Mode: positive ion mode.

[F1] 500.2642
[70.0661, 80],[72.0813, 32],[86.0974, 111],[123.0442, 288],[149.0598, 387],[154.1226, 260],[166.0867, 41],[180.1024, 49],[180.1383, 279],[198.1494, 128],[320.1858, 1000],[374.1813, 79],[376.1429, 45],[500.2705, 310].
Tentative formulas, best first: C28H38NO7+, score 0.68. If C28H38NO7+: peaks explained: 320.1858 C18H26NO4+, 198.1494 C11H20NO2+, 180.1383 C11H18NO+, 180.1024 C10H14NO2+, 166.0867 C9H12NO2+, 154.1226 C9H16NO+, 149.0598 C9H9O2+, 123.0442 C7H7O2+. RT = 203 s

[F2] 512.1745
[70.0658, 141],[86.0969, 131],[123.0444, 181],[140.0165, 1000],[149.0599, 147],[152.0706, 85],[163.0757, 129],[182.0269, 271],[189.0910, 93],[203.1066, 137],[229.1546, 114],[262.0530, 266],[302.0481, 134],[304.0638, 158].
Tentative formulas, best first: C27H30NO7S+, score 0.22. Low-mass fragments fit 152.0706 C8H10NO2+, 123.0444 C7H7O2+, 86.0969 C5H12N+. RT = 180 s

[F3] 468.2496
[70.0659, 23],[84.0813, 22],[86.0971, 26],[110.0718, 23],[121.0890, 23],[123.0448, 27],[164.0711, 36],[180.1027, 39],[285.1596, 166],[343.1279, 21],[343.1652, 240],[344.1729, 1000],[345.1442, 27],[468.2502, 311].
Tentative formulas, best first: C26H34N3O5+, score 0.46. RT = 205 s

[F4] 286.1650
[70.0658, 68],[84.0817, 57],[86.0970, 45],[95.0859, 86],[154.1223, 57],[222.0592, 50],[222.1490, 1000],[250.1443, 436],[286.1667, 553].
C14H24NO5+; most likely C14H23NO5 as [M+H]+. No structure assigned. RT = 111 s.
Fragment ions: m/z 70.0658 C4H8N+; m/z 84.0817 C5H10N+; m/z 86.0970 C5H12N+; m/z 95.0859 C7H11+; m/z 154.1223 C9H16NO+; m/z 222.1490 C13H20NO2+ loss of CH2O2 + H2O; m/z 250.1443 C14H20NO3+ loss of 2 H2O; m/z 286.1667 precursor

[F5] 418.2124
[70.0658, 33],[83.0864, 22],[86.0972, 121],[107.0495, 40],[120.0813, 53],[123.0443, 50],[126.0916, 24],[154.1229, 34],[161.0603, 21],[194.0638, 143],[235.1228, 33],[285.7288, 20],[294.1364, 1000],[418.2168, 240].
Best ion formula, uncertain: C25H28N3O3+. Another ion of the same compound would help confirm this. RT = 217 s.
Fragment ions: m/z 86.0972 C5H12N+; m/z 107.0495 C7H7O+; m/z 120.0813 C8H10N+; m/z 123.0443 C7H7O2+; m/z 294.1364 C18H18N2O2+•; m/z 418.2168 precursor

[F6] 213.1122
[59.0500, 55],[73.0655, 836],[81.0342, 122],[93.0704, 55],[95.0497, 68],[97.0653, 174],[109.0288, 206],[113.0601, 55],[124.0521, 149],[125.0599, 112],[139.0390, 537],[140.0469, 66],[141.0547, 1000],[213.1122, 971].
C11H17O4+; most likely C11H16O4 as [M+H]+. No structure assigned. RT = 262 s.
Fragment ions: m/z 59.0500 C3H7O+; m/z 73.0655 C4H9O+; m/z 81.0342 C5H5O+; m/z 93.0704 C7H9+; m/z 95.0497 C6H7O+; m/z 97.0653 C6H9O+; m/z 109.0288 C6H5O2+; m/z 113.0601 C6H9O2+; m/z 124.0521 C7H8O2+•; m/z 125.0599 C7H9O2+ loss of C4H8O2; m/z 139.0390 C7H7O3+ loss of C4H10O; m/z 141.0547 C7H9O3+ loss of C4H8O; m/z 213.1122 precursor

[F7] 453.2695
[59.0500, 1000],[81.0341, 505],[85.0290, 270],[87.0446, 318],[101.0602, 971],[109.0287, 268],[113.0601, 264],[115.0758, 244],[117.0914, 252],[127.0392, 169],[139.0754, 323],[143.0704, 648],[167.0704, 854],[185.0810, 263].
C21H41O10+; most likely C21H40O10 as [M+H]+. No structure assigned. RT = 301 s.
Fragment ions: m/z 59.0500 C3H7O+; m/z 81.0341 C5H5O+; m/z 85.0290 C4H5O2+; m/z 87.0446 C4H7O2+; m/z 101.0602 C5H9O2+; m/z 109.0287 C6H5O2+; m/z 113.0601 C6H9O2+; m/z 115.0758 C6H11O2+; m/z 117.0914 C6H13O2+; m/z 127.0392 C6H7O3+; m/z 139.0754 C8H11O2+; m/z 143.0704 C7H11O3+; m/z 167.0704 C9H11O3+; m/z 185.0810 C9H13O4+

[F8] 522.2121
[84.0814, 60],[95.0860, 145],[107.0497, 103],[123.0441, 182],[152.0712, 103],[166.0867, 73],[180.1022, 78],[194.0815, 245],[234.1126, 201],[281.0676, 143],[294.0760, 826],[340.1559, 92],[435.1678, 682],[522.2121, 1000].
Tentative formulas, best first: C29H32NO8+, score 0.87. Top candidate: [M+H]+ of C29H31NO8. If C29H32NO8+: fragment formulas: 340.1559 C20H22NO4+, 294.0760 C17H12NO4+, 234.1126 C13H16NO3+, 194.0815 C10H12NO3+, 180.1022 C10H14NO2+, 166.0867 C9H12NO2+, 152.0712 C8H10NO2+, 123.0441 C7H7O2+, 107.0497 C7H7O+, 95.0860 C7H11+, 84.0814 C5H10N+. RT = 222 s

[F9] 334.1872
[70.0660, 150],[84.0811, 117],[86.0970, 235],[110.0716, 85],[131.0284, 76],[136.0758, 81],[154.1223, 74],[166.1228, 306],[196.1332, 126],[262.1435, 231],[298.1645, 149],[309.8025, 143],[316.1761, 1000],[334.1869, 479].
C15H28NO7+; most likely C15H27NO7 as [M+H]+. No structure assigned. RT = 114 s.
Fragment ions: m/z 70.0660 C4H8N+; m/z 84.0811 C5H10N+; m/z 86.0970 C5H12N+; m/z 136.0758 C8H10NO+; m/z 154.1223 C9H16NO+; m/z 166.1228 C10H16NO+; m/z 196.1332 C11H18NO2+; m/z 262.1435 C15H20NO3+ loss of H8O4; m/z 298.1645 C15H24NO5+ loss of 2 H2O; m/z 316.1761 C15H26NO6+ loss of H2O; m/z 334.1869 precursor

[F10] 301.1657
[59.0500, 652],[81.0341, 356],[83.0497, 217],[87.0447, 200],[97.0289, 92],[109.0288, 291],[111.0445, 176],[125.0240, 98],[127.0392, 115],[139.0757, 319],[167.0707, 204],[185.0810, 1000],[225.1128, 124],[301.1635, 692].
C15H25O6+; most likely C15H24O6 as [M+H]+. No structure assigned. RT = 286 s.
Possible structures for C15H24O6 [M+H]+ (probability): CC1(C)OC2C3OC(C)(C)OC3C3OC(C)(C)OC3C2O1 14%; C=CCOCC1OC2OC(C)(C)OC2C2OC(C)(C)OC12 4%; none of these 82%
Fragment ions: m/z 59.0500 C3H7O+; m/z 81.0341 C5H5O+; m/z 83.0497 C5H7O+; m/z 87.0447 C4H7O2+; m/z 97.0289 C5H5O2+; m/z 109.0288 C6H5O2+; m/z 111.0445 C6H7O2+; m/z 125.0240 C6H5O3+; m/z 127.0392 C6H7O3+; m/z 139.0757 C8H11O2+; m/z 167.0707 C9H11O3+; m/z 185.0810 C9H13O4+; m/z 225.1128 C12H17O4+ loss of C3H8O2; m/z 301.1635 precursor

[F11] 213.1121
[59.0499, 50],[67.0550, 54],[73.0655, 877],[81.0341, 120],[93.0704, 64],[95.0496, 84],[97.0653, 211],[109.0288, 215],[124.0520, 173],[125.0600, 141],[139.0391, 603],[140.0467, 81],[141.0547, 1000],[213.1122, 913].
C11H17O4+; most likely C11H16O4 as [M+H]+. No structure assigned. RT = 231 s.
Fragment ions: m/z 59.0499 C3H7O+; m/z 67.0550 C5H7+; m/z 73.0655 C4H9O+; m/z 81.0341 C5H5O+; m/z 93.0704 C7H9+; m/z 95.0496 C6H7O+; m/z 97.0653 C6H9O+; m/z 109.0288 C6H5O2+; m/z 124.0520 C7H8O2+•; m/z 125.0600 C7H9O2+ loss of C4H8O2; m/z 139.0391 C7H7O3+ loss of C4H10O; m/z 141.0547 C7H9O3+ loss of C4H8O; m/z 213.1122 precursor

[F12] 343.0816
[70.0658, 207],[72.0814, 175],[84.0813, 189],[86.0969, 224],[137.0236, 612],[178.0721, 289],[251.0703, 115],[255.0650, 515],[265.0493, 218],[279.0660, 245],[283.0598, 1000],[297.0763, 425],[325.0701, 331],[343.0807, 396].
Losses from the precursor: CH2O2 to 297.0763, CH2O2 + H2O to 279.0660. Low-mass fragments fit 86.0969 C5H12N+, 84.0813 C5H10N+, 72.0814 C4H10N+. Commonly read as 86.0969 (leucine or isoleucine immonium), 84.0813 (lysine or pipecolate immonium), though other structures fit. RT = 121 s

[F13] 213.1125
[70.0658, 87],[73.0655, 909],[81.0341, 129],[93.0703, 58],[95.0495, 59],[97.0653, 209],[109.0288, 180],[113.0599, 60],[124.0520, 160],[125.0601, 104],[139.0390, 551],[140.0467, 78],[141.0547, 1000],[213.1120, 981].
C11H17O4+; most likely C11H16O4 as [M+H]+. No structure assigned. RT = 215 s.
Fragment ions: m/z 73.0655 C4H9O+; m/z 81.0341 C5H5O+; m/z 93.0703 C7H9+; m/z 95.0495 C6H7O+; m/z 97.0653 C6H9O+; m/z 109.0288 C6H5O2+; m/z 113.0599 C6H9O2+; m/z 124.0520 C7H8O2+•; m/z 125.0601 C7H9O2+ loss of C4H8O2; m/z 139.0390 C7H7O3+ loss of C4H10O; m/z 141.0547 C7H9O3+ loss of C4H8O; m/z 213.1120 precursor

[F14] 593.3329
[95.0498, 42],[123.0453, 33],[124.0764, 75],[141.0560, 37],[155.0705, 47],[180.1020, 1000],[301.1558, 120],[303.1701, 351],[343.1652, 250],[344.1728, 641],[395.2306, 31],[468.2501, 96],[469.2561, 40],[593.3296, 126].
Tentatively Urobilinogen, CCC1=C(C)C(Cc2[nH]c(Cc3[nH]c(CC4NC(=O)C(C)=C4CC)c(C)c3CCC(=O)O)c(CCC(=O)O)c2C)NC1=O (C33H44N4O6, [M+H]+). RT = 258 s.
Possible structures for C33H44N4O6 [M+H]+ (probability): Urobilinogen, CCC1=C(C)C(Cc2[nH]c(Cc3[nH]c(CC4NC(=O)C(C)=C4CC)c(C)c3CCC(=O)O)c(CCC(=O)O)c2C)NC1=O 58%; CCC=C(C)C(Cc1[nH]c(C=C2N=C(CC3NC(=O)C(C)=C3CC)C(C)=C2CCC(=O)O)c(CCC(=O)O)c1C)NC=O 5%; none of these 37%
Fragment ions: m/z 95.0498 C6H7O+; m/z 124.0764 C7H10NO+; m/z 155.0705 C8H11O3+; m/z 180.1020 C10H14NO2+; m/z 301.1558 C17H21N2O3+; m/z 303.1701 C17H23N2O3+; m/z 343.1652 C19H23N2O4+; m/z 344.1728 C19H24N2O4+•; m/z 468.2501 C26H34N3O5+; m/z 593.3296 precursor

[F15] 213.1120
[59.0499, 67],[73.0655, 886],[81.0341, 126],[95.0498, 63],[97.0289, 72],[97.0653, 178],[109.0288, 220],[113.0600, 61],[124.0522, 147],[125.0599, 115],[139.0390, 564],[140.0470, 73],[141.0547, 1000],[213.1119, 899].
C11H17O4+; most likely C11H16O4 as [M+H]+. No structure assigned. RT = 283 s.
Fragment ions: m/z 59.0499 C3H7O+; m/z 73.0655 C4H9O+; m/z 81.0341 C5H5O+; m/z 95.0498 C6H7O+; m/z 97.0289 C5H5O2+; m/z 97.0653 C6H9O+; m/z 109.0288 C6H5O2+; m/z 113.0600 C6H9O2+; m/z 124.0522 C7H8O2+•; m/z 125.0599 C7H9O2+ loss of C4H8O2; m/z 139.0390 C7H7O3+ loss of C4H10O; m/z 141.0547 C7H9O3+ loss of C4H8O; m/z 213.1119 precursor

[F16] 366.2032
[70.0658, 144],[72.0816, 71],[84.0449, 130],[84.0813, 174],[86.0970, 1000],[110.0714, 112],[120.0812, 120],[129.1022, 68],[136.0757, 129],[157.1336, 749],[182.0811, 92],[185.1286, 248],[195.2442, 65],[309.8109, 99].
[M+H]+ of C18H27N3O5; a weak lead is Ala-Ile-Tyr, CCC(C)C(NC(=O)C(C)N)C(=O)NC(Cc1ccc(O)cc1)C(=O)O or something close to it. RT = 120 s.
Possible structures for C18H27N3O5 [M+H]+ (probability): Ile-Ala-Tyr, CCC(C)C(N)C(=O)NC(C)C(=O)NC(Cc1ccc(O)cc1)C(=O)O 17%; Ala-Ile-Tyr, CCC(C)C(NC(=O)C(C)N)C(=O)NC(Cc1ccc(O)cc1)C(=O)O 10%; Leu-Ala-Tyr, CC(C)CC(N)C(=O)NC(C)C(=O)NC(Cc1ccc(O)cc1)C(=O)O 6%; none of these 67%
Fragment ions: m/z 70.0658 C4H8N+; m/z 72.0816 C4H10N+; m/z 84.0449 C4H6NO+; m/z 84.0813 C5H10N+; m/z 86.0970 C5H12N+; m/z 110.0714 C5H8N3+; m/z 120.0812 C8H10N+; m/z 129.1022 C6H13N2O+; m/z 136.0757 C8H10NO+; m/z 157.1336 C8H17N2O+; m/z 182.0811 C9H12NO3+; m/z 185.1286 C9H17N2O2+

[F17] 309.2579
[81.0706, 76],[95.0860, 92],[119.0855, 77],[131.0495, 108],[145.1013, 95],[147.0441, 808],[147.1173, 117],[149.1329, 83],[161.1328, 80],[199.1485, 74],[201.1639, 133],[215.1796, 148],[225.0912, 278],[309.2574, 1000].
The ion is C23H33+. Another ion of the same compound would help confirm this. RT = 265 s

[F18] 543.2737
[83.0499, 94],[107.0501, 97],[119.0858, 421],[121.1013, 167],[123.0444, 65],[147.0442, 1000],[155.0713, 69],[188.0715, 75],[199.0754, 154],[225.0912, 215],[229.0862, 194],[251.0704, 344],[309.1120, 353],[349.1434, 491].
[M+H]+ of C34H38O6, probably Didemethoxybisabolocurcumin Ether, CC(C)=CC(=O)CC(C)C1CC(O)C(C)=CC1Oc1ccc(C=CC(O)=CC(=O)C=Cc2ccc(O)cc2)cc1. Class: Diarylheptanoids. RT = 302 s.
Possible structures for C34H38O6 [M+H]+ (probability): Didemethoxybisabolocurcumin Ether, CC(C)=CC(=O)CC(C)C1CC(O)C(C)=CC1Oc1ccc(C=CC(O)=CC(=O)C=Cc2ccc(O)cc2)cc1 73%; none of these 27%
Fragment ions: m/z 83.0499 C5H7O+ from *C(=O)C=C(C)C; m/z 107.0501 C7H7O+; m/z 119.0858 C9H11+; m/z 121.1013 C9H13+; m/z 123.0444 C7H7O2+; m/z 147.0442 C9H7O2+ coumaroyl acylium; m/z 155.0713 C8H11O3+; m/z 199.0754 C13H11O2+; m/z 225.0912 C15H13O2+; m/z 229.0862 C14H13O3+; m/z 251.0704 C16H11O3+; m/z 309.1120 C19H17O4+ from *Oc1ccc(C=CC(O)=CC(=O)C=Cc2ccc(O)cc2)cc1; m/z 349.1434 C22H21O4+

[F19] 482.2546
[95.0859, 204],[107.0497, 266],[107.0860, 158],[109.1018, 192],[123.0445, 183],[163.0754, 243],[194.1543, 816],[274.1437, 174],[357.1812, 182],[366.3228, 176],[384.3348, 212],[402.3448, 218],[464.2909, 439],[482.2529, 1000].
Low-mass fragments fit 123.0445 C7H7O2+, 109.1018 C8H13+, 107.0860 C8H11+, 107.0497 C7H7O+, 95.0859 C7H11+. RT = 264 s

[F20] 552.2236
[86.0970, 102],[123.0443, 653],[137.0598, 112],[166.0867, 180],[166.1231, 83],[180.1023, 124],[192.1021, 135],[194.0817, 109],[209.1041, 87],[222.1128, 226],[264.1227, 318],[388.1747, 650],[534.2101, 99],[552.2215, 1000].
Low-mass fragments fit 166.1231 C10H16NO+, 166.0867 C9H12NO2+, 123.0443 C7H7O2+, 86.0970 C5H12N+. Commonly read as 86.0970 (leucine or isoleucine immonium), though other structures fit. RT = 226 s

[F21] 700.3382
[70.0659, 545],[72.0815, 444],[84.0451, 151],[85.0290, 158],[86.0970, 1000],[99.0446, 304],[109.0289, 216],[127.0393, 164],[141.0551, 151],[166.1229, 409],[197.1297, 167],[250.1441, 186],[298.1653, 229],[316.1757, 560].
Low-mass fragments fit 166.1229 C10H16NO+, 141.0551 C7H9O3+, 127.0393 C6H7O3+, 109.0289 C6H5O2+, 99.0446 C5H7O2+, 86.0970 C5H12N+, 85.0290 C4H5O2+, 84.0451 C4H6NO+. Commonly read as 86.0970 (leucine or isoleucine immonium), 84.0451 (glutamate or glutamine fragment), though other structures fit. RT = 163 s

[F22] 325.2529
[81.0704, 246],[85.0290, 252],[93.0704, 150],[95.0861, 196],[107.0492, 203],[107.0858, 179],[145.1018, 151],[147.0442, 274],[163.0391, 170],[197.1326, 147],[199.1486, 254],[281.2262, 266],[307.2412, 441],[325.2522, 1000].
Best ion formula, uncertain: C23H33O+. RT = 263 s.
Fragment ions: m/z 81.0704 C6H9+; m/z 93.0704 C7H9+; m/z 95.0861 C7H11+; m/z 107.0492 C7H7O+; m/z 107.0858 C8H11+; m/z 145.1018 C11H13+; m/z 197.1326 C15H17+; m/z 199.1486 C15H19+; m/z 281.2262 C21H29+ loss of C2H4O; m/z 325.2522 precursor

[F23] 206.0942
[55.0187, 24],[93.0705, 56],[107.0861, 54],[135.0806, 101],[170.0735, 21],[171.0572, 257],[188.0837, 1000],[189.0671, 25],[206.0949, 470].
Best ion formula, uncertain: C9H17ClNO2+. RT = 80 s.
Fragment ions: m/z 93.0705 C7H9+; m/z 107.0861 C8H11+ loss of CH6ClNO2; m/z 171.0572 C9H12ClO+ loss of H2O + NH3; m/z 188.0837 C9H15ClNO+ loss of H2O; m/z 206.0949 precursor

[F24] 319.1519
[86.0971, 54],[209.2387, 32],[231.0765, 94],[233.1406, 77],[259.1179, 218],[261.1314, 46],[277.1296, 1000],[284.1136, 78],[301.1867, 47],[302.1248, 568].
Losses from the precursor: NH3 to 302.1248. Low-mass fragments fit 86.0971 C5H12N+. RT = 104 s

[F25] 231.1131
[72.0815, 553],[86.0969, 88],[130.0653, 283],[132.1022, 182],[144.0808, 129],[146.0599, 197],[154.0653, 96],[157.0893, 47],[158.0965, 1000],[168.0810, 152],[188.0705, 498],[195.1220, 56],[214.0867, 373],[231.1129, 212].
[M+H]+ of C13H14N2O2, probably Tetrahydroharman-3-carboxylic acid, CC1NC(C(=O)O)Cc2c1[nH]c1ccccc21. RT = 113 s.
Possible structures for C13H14N2O2 [M+H]+ (probability): Tetrahydroharman-3-carboxylic acid, CC1NC(C(=O)O)Cc2c1[nH]c1ccccc21 75%; CC1c2c([nH]c3ccccc23)CNC1C(=O)O 4%; none of these 21%
Fragment ions: m/z 72.0815 C4H10N+; m/z 130.0653 C9H8N+ indolylmethyl (quinolinium); m/z 144.0808 C10H10N+ loss of C3H5NO2; m/z 146.0599 C9H8NO+ loss of C4H7NO; m/z 154.0653 C11H8N+ loss of C2H7NO2; m/z 158.0965 C11H12N+ loss of C2H3NO2; m/z 168.0810 C12H10N+ loss of CH5NO2; m/z 188.0705 C11H10NO2+ loss of C2H5N; m/z 214.0867 C13H12NO2+ loss of NH3; m/z 231.1129 precursor

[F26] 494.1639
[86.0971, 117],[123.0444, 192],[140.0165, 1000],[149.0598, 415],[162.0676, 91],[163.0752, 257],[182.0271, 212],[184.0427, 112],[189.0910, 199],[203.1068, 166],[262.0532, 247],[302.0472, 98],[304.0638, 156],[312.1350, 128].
Tentative formulas, best first: C27H28NO6S+, score 0.11. Low-mass fragments fit 123.0444 C7H7O2+, 86.0971 C5H12N+. RT = 180 s

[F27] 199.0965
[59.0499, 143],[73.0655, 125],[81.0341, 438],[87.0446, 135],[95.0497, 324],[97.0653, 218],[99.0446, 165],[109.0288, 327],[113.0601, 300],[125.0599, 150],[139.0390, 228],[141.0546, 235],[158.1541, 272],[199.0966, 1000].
C10H15O4+; most likely C10H14O4 as [M+H]+. No structure assigned. RT = 244 s.
Possible structures for C10H14O4 [M+H]+ (probability): 2-[5-(methoxymethyl)furan-2-yl]-1,3-dioxane, COCc1ccc(C2OCCCO2)o1 23%; none of these 77%
Fragment ions: m/z 59.0499 C3H7O+; m/z 73.0655 C4H9O+; m/z 81.0341 C5H5O+; m/z 87.0446 C4H7O2+; m/z 95.0497 C6H7O+; m/z 97.0653 C6H9O+; m/z 99.0446 C5H7O2+; m/z 109.0288 C6H5O2+ loss of C4H10O2; m/z 113.0601 C6H9O2+ loss of C4H6O2; m/z 125.0599 C7H9O2+ loss of C3H6O2; m/z 139.0390 C7H7O3+ loss of C3H8O; m/z 141.0546 C7H9O3+ loss of C3H6O; m/z 199.0966 precursor

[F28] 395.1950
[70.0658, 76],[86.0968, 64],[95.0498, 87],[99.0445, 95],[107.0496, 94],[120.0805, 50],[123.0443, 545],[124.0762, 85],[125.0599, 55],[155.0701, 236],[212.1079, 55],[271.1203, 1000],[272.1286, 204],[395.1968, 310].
Tentative formulas, best first: C23H27N2O4+, score 0.11. Low-mass fragments fit 155.0701 C8H11O3+, 125.0599 C7H9O2+, 124.0762 C7H10NO+, 123.0443 C7H7O2+, 107.0496 C7H7O+, 99.0445 C5H7O2+, 95.0498 C6H7O+, 86.0968 C5H12N+, 70.0658 C4H8N+. RT = 206 s

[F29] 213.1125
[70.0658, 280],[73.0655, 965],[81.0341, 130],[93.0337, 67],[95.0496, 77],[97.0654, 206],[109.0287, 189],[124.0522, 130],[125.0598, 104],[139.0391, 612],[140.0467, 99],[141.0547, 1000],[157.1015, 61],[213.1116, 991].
Low-mass fragments fit 141.0547 C7H9O3+, 139.0391 C7H7O3+, 125.0598 C7H9O2+, 109.0287 C6H5O2+, 97.0654 C6H9O+, 95.0496 C6H7O+, 93.0337 C6H5O+, 81.0341 C5H5O+. RT = 200 s

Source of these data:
Organism: Homo sapiens
Mass spectrometer: Q Exactive
Study design: Pilot study of an anti-inflammatory diet in patients with active rheumatoid arthritis. Plasma and fecal samples were collected from each patient at three time points (T1, T2, T3) during the diet. Food items and blanks were also run.
This injection: material: feces; time: visit T1; extract: methanol-water (1:1); method: C18 reverse phase, ESI positive, Q Exactive; treatment: anti-inflammatory diet; clinical group: rheumatoid arthritis
Project: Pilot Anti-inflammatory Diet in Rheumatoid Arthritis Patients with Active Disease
Keywords: rheumatoid arthritis, diet
Repository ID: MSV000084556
